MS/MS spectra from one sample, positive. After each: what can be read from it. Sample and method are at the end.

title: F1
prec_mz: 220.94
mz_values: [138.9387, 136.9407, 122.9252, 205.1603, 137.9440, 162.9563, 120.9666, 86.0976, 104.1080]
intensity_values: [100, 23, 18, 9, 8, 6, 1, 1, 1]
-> Reads as inorganic or metal-containing ion. Estimated probability 0.80. Elutes at 14.4 min.

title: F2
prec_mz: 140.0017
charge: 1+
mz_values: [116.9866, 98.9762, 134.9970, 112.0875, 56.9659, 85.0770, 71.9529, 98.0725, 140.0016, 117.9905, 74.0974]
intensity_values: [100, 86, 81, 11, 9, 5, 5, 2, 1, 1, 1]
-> Reads as inorganic or metal-containing ion. Estimated probability 0.80. Elutes at 14.5 min.

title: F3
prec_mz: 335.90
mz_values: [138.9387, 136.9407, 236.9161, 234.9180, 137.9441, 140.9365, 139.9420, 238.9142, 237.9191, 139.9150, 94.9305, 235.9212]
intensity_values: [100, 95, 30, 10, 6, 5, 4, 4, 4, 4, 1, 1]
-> Reads as inorganic or metal-containing ion. Estimated probability 0.80. Elutes at 14.4 min.

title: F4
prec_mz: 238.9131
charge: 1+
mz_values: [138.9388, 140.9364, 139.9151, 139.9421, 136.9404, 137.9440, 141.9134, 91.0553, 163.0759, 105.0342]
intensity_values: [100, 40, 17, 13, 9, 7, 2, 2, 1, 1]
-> Reads as inorganic or metal-containing ion. Estimated probability 0.80. Elutes at 14.4 min.

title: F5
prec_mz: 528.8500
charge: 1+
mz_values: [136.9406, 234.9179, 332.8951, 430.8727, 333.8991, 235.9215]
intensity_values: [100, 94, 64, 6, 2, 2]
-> Reads as inorganic or metal-containing ion. Estimated probability 0.80. Elutes at 14.5 min.

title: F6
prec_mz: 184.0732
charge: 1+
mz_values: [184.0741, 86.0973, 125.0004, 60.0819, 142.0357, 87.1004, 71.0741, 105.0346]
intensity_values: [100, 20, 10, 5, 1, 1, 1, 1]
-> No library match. No confident formula. By mass alone: 86.0973 C5H12N+. Elutes at 14.5 min.

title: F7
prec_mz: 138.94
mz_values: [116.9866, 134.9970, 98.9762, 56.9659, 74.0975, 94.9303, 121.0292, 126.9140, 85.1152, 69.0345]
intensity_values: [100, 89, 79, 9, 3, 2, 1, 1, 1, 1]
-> Reads as inorganic or metal-containing ion. Estimated probability 0.80. Elutes at 14.6 min.

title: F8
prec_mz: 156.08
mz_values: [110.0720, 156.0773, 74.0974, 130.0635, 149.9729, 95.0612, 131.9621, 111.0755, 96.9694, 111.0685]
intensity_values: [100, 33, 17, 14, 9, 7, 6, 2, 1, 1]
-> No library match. No confident formula. By mass alone: 74.0974 C4H12N+. Elutes at 14.6 min.

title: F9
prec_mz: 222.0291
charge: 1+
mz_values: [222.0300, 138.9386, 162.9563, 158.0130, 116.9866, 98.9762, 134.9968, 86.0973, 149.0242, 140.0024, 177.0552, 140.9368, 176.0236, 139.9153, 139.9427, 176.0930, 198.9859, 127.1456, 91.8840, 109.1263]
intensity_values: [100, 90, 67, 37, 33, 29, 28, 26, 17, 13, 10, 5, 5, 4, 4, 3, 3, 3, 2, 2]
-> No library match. No confident formula. Elutes at 14.6 min.

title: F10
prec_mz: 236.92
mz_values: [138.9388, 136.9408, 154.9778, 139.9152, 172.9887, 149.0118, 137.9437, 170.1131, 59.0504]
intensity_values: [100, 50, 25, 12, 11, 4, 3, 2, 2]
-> Reads as inorganic or metal-containing ion. Estimated probability 0.80. Elutes at 14.6 min.

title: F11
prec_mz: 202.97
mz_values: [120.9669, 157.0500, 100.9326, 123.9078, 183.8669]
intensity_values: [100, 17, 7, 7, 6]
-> Reads as inorganic or metal-containing ion. Estimated probability 0.65. Elutes at 14.6 min.

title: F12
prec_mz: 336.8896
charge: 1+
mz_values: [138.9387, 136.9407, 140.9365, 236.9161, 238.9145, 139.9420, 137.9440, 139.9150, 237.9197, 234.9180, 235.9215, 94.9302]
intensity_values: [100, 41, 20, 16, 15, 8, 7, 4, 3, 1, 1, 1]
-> Reads as inorganic or metal-containing ion. Estimated probability 0.80. Elutes at 14.3 min.

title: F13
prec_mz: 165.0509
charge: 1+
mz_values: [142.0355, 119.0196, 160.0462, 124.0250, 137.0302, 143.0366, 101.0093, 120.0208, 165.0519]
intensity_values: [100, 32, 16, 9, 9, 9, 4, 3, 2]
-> Probably not a sample metabolite as such: magnesium adduct ion, MgC6H9N2O2+. Estimated probability 0.94. Elutes at 14.6 min.

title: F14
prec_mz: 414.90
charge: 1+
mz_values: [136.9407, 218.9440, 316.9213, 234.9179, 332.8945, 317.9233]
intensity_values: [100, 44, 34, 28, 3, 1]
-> Reads as inorganic or metal-containing ion. Estimated probability 0.80. Elutes at 14.5 min.

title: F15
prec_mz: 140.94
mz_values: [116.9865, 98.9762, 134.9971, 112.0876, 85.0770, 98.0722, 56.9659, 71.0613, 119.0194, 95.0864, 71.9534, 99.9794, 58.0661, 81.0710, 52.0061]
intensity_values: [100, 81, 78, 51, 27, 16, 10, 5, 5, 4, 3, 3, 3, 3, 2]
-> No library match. No confident formula. Elutes at 14.4 min.

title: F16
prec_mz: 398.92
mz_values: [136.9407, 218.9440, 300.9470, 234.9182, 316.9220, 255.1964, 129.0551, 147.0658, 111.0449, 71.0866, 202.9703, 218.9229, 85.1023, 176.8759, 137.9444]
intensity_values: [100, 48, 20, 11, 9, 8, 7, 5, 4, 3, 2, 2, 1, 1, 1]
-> Reads as inorganic or metal-containing ion. Estimated probability 0.80. Elutes at 14.6 min.

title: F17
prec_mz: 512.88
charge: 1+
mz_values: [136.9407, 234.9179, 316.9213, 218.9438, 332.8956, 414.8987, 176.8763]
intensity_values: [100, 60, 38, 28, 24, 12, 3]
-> Reads as inorganic or metal-containing ion. Estimated probability 0.80. Elutes at 14.5 min.

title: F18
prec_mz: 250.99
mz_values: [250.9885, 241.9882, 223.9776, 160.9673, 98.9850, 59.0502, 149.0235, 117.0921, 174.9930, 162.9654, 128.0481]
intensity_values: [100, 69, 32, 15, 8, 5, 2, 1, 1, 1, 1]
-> Reads as inorganic or metal-containing ion. Estimated probability 0.80. Elutes at 14.3 min.

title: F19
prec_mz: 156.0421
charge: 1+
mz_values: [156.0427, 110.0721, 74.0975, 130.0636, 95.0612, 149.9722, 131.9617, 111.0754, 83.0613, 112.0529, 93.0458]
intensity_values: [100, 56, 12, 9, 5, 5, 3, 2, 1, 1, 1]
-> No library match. No confident formula. Elutes at 14.6 min.

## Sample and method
Organism: Avena barbata
MS platform: Q Exactive
Preparation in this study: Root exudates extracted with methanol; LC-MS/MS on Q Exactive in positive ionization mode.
Sample metadata: setting: hydroponic culture; extract: methanol; time: 6 weeks; material: root exudate; method: positive mode, MS/MS, Q Exactive
Study: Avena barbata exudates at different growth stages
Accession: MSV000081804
